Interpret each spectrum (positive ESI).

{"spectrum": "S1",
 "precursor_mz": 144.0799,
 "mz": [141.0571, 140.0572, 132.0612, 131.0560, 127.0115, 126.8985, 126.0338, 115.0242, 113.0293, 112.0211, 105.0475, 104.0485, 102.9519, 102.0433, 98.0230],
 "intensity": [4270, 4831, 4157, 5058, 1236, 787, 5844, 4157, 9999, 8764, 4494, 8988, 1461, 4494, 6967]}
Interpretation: Small ions: 104.0485 C7H6N+. Retention 6.3 min.

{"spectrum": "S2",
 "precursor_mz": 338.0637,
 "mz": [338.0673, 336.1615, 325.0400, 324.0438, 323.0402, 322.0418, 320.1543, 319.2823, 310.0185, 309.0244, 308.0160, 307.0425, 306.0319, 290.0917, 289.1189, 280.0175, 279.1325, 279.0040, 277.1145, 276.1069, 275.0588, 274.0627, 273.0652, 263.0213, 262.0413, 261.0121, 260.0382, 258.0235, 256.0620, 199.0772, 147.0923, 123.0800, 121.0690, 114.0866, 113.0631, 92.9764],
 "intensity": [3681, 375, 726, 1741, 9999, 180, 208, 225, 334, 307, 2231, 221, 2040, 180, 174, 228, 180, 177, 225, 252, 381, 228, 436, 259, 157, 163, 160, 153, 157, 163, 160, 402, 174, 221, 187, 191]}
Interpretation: Tentative composition C16H13NNaO6+. Confidence 0.60. Retention 5.6 min.
Fragment ions: 323.0402 C15H10NNaO6+•

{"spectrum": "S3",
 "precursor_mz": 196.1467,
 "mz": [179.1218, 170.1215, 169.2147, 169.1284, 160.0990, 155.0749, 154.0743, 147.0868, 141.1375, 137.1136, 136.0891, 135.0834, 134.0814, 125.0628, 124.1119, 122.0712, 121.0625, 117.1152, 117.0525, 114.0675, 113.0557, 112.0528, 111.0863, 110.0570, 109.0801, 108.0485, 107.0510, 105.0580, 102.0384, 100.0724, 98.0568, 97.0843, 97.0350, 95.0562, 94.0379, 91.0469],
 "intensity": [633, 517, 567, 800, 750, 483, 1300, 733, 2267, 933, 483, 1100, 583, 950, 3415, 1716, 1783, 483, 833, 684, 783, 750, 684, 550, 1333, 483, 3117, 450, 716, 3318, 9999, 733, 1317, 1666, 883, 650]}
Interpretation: Not annotated. Retention 6.2 min.

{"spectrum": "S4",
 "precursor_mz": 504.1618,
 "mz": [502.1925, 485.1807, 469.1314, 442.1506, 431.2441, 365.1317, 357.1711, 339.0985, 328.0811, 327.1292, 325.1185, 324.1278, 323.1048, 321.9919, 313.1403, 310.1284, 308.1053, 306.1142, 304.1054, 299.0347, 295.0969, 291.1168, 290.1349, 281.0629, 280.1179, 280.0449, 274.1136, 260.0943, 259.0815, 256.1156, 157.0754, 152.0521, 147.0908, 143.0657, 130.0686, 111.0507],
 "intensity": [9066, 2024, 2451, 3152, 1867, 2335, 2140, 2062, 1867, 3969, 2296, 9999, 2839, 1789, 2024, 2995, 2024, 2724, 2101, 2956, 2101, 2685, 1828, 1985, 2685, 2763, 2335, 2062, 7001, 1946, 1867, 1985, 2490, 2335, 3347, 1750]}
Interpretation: Small ions: 147.0908 C9H11N2+. Retention 6.2 min.

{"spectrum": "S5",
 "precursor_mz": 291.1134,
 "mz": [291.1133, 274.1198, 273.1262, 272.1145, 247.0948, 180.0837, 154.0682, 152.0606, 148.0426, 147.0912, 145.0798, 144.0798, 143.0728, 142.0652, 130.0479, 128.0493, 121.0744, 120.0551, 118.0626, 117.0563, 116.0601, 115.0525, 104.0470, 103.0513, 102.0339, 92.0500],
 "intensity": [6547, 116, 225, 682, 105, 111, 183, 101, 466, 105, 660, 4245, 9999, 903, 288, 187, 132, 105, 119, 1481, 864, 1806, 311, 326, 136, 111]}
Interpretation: Tentative composition C18H15N2O2+. Confidence 0.53. Retention 6.3 min.
Fragment ions: 291.1133 precursor; 144.0798 C10H10N+; 143.0728 C10H9N+•; 142.0652 C10H8N+; 117.0563 C8H7N+•
Candidates, with the chance of each: O=C1c2ccccc2C(=O)N1CCc1c[nH]c2ccccc12 as [M+H]+: 0.13; 2-[2-(1H-indol-3-yl)ethylcarbamoyl]benzoic acid, O=C(O)c1ccccc1C(=O)NCCc1c[nH]c2ccccc12 as [M+H-H2O]+: 0.04; none of these: 0.83

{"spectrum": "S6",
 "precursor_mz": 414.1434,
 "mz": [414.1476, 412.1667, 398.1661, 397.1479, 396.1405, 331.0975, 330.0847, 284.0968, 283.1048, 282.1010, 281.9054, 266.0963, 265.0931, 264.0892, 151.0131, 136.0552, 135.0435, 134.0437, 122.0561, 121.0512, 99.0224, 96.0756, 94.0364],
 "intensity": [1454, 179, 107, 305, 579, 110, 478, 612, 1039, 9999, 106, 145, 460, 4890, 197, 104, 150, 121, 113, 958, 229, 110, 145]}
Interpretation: C16H24N5O6S+; most likely C16H23N5O6S as [M+H]+. No structure assigned. Likely class: Purine nucleosides. This scan alone may not settle the call. Confidence 0.91. Retention 6.4 min.
Fragment ions: 330.0847 C11H16N5O5S+ (loss of C5H8O); 282.1010 C11H16N5O2S+; 121.0512 C5H5N4+

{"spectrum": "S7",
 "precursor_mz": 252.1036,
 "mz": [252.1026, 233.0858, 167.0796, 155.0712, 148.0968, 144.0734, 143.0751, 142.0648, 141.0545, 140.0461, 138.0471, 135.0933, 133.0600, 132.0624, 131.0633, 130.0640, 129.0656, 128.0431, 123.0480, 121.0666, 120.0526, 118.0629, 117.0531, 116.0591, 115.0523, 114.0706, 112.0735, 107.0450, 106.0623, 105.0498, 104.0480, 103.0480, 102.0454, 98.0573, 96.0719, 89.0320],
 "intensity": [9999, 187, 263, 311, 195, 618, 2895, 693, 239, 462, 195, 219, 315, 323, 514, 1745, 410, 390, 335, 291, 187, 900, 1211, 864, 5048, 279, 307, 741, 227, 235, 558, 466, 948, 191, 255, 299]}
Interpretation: Small ions: 130.0640 C9H8N+. Retention 5.8 min.

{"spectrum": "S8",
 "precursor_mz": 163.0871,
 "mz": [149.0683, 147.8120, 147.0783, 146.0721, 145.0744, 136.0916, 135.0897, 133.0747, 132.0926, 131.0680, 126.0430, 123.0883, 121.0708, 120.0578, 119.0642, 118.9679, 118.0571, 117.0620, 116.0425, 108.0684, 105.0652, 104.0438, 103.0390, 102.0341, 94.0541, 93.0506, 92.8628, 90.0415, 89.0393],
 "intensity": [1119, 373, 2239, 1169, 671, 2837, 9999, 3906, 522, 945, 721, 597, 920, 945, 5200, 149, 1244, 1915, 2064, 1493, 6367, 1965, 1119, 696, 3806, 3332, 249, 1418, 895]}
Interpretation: Tentative composition C9H11N2O+. Some main peaks are unassigned, so the spectrum may be mixed. Retention 5.7 min.

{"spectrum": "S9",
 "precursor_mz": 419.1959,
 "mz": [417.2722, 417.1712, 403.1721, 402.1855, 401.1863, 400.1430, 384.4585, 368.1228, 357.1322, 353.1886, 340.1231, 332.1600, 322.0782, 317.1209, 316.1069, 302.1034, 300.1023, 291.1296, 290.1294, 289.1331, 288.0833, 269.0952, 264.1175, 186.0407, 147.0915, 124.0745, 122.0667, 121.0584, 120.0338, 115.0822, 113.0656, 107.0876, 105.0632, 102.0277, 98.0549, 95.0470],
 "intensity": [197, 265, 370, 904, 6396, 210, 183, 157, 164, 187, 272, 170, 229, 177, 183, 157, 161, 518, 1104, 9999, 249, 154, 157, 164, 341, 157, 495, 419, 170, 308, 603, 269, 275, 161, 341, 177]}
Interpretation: Tentative composition C25H27N2O4+. Confidence 0.63. Retention 6.2 min.
Fragment ions: 401.1863 C25H25N2O3+ (loss of H2O); 290.1294 C20H18O2+•; 289.1331 C19H17N2O+

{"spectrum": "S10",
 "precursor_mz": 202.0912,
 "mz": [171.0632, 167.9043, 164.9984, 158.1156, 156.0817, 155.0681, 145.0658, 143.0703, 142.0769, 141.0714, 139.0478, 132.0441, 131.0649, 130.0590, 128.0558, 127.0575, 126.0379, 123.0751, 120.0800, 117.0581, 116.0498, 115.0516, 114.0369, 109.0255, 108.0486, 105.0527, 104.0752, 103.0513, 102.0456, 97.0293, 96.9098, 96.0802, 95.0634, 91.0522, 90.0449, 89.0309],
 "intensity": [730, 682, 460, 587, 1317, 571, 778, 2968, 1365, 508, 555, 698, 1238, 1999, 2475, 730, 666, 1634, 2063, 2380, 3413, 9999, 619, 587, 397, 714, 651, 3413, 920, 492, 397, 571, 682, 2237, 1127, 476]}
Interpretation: No annotation. Retention 6.0 min.

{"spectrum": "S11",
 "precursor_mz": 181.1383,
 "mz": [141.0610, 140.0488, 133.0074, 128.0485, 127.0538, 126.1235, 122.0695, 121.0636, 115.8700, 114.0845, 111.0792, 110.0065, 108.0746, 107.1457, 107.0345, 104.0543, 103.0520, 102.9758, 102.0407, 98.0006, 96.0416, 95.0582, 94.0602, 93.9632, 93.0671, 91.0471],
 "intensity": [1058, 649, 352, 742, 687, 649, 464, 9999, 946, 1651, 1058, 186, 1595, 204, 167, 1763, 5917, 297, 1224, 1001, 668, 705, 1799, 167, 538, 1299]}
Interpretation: Unknown. Retention 6.5 min.

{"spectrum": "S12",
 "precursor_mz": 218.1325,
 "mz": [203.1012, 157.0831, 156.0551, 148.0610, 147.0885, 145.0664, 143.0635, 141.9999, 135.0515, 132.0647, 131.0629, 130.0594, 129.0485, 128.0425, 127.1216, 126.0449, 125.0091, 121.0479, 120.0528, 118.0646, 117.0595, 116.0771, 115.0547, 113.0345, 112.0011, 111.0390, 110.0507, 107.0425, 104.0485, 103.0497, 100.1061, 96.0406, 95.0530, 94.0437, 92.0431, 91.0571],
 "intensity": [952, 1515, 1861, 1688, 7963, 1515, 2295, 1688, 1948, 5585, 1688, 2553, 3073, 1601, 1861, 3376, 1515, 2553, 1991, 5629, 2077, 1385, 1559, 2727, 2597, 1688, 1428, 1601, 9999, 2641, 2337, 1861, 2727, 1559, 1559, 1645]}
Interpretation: Small ions: 127.1216 C7H15N2+. Retention 5.7 min.

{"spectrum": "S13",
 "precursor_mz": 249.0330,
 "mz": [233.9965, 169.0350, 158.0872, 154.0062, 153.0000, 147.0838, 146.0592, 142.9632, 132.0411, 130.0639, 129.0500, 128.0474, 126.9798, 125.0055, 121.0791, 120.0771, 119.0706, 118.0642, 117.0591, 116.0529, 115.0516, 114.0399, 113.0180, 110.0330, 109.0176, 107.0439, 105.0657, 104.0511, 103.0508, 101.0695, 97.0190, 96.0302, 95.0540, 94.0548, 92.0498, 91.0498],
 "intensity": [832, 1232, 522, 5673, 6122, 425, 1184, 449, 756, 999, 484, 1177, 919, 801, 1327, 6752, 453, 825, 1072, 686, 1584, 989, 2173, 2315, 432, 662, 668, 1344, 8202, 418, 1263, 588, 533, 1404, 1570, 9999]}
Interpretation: Small ions: 118.0642 C8H8N+, 92.0498 C6H6N+. Retention 6.1 min.

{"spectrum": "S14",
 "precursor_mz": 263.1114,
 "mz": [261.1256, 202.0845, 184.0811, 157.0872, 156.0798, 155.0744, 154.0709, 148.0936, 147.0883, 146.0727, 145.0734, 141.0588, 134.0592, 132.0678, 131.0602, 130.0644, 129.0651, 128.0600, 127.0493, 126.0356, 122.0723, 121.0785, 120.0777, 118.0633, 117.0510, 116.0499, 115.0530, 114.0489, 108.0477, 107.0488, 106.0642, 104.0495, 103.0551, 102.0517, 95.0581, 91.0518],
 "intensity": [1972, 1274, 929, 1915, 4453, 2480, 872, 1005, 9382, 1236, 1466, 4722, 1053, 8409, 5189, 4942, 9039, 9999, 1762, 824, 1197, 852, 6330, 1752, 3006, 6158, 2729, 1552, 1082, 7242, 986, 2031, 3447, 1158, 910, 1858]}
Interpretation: Small ions: 130.0644 C9H8N+, 127.0493 C5H7N2O2+, 106.0642 C7H8N+, 104.0495 C7H6N+. Retention 6.0 min.

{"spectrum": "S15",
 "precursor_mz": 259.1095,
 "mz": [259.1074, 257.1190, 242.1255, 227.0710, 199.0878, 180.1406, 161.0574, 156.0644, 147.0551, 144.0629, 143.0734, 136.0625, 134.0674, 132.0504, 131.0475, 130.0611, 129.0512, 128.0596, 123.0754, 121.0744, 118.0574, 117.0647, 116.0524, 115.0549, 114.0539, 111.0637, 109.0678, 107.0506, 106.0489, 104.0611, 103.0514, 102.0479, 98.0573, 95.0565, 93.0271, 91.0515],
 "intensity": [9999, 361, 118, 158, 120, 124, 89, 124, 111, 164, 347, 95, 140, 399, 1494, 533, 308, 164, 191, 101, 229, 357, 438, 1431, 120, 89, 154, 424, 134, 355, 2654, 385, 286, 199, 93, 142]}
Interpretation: Small ions: 117.0647 C4H9N2O2+, 106.0489 C3H8NO3+. Retention 6.0 min.

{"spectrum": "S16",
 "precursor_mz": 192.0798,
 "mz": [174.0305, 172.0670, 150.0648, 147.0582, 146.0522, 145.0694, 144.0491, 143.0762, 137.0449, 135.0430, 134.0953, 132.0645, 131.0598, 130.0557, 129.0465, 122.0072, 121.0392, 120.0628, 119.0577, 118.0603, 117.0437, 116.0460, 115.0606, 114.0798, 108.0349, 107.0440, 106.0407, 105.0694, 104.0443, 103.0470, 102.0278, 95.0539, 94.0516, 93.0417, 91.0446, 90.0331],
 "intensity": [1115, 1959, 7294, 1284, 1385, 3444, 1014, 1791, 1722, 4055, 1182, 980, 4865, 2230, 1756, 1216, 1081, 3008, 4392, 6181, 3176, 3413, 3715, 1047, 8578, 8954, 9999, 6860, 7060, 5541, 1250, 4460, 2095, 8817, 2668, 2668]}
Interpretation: Mass differences fit CH3NO to 147.0582. Retention 5.9 min.

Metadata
Species: Streptomyces
MS platform: micrOTOF-Q II
Sample metadata: insecticidal activity class: C; extract: ethyl acetate; method: C18 reverse phase, ESI positive, micrOTOF-Q II; setting: deep sea; medium: A1 liquid medium; material: bacterial culture extract
Project: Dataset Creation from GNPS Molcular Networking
